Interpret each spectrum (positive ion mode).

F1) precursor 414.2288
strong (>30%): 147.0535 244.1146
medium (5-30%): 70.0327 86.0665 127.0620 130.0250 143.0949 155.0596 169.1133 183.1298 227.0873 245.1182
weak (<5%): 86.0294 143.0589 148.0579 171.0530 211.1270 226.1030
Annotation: Likely magnesium adduct ion: MgC18H36N3O4S+. Estimated probability 0.63. Elutes at 1.4 min.

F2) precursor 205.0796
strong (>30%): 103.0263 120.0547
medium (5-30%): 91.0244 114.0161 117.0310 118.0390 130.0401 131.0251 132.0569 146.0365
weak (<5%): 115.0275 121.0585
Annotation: Neutral losses: C3H9NO2 to 114.0161. Elutes at 1.5 min.

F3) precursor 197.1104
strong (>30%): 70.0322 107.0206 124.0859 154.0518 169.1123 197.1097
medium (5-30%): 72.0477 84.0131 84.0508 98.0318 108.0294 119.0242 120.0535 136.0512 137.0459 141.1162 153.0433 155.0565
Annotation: No annotation. Elutes at 1.5 min.

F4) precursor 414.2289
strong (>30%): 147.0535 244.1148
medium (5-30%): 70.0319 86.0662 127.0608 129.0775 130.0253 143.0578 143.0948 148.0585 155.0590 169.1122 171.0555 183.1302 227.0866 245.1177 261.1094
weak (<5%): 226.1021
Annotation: Likely magnesium adduct ion: MgC18H36N3O4S+. Estimated probability 0.63. Elutes at 1.5 min.

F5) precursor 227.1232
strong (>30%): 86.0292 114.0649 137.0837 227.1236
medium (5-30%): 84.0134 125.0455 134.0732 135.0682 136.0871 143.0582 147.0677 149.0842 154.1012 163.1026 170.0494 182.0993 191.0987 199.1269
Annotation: Possibly a dimer of the ion at 114.0649. Neutral losses: CO to 199.1269. Elutes at 1.4 min.

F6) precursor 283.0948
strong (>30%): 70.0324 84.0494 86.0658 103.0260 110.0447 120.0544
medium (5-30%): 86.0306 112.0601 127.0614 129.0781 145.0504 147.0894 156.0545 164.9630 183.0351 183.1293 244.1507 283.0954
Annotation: By mass alone: 145.0504 C7H5N4+. Elutes at 1.4 min.

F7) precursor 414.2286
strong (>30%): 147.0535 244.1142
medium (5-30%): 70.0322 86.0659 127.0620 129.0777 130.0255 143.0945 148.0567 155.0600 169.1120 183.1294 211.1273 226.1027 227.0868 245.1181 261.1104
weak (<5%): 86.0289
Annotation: Likely magnesium adduct ion: MgC18H36N3O4S+. Estimated probability 0.63. Elutes at 1.4 min.

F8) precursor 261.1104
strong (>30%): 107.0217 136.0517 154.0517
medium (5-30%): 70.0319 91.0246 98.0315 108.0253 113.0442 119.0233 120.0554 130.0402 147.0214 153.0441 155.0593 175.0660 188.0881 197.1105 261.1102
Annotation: By mass alone: 130.0402 C7H4N3+, 120.0554 C6H6N3+. Elutes at 1.4 min.

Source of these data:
Study organism: Skin microbe isolates
Mass spectrometer: impact HD
Medium: TSB
Extract: SPE HLB, 100% MeOH elution
Setting: human skin isolate
Material: culture extract of skin isolate
Dataset: Human Skin Microbiome Isolates
